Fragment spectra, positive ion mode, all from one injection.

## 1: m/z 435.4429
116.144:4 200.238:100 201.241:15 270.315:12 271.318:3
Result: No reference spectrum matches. Ranked ion formulas (unconfirmed): C27H55N4+ (score 0.15, explains 74%). Retention time: 703 s.

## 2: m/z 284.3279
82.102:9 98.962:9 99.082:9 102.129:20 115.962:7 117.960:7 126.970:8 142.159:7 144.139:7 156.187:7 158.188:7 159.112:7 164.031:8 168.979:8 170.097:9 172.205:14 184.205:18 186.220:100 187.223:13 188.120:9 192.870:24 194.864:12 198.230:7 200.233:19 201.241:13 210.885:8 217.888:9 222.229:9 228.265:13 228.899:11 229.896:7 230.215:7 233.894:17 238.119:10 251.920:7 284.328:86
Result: Ion formula probably C19H42N+. This scan alone may not settle the call. Retention time: 719 s.
Fragment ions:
- 102.129: C6H16N+
- 142.159: C9H20N+
- 172.205: C11H26N+
- 184.205: C12H26N+
- 186.220: C12H28N+

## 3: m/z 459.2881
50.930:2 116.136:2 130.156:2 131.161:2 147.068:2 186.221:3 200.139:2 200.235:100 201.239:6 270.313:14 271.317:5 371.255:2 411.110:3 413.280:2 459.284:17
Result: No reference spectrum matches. Ranked ion formulas (unconfirmed): C23H43N2O5S+ (score 0.15, explains 54%). Retention time: 715 s.

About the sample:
Instrument: maXis
Run type: blank
Title: Cave Bacteria Metabolic Profiling
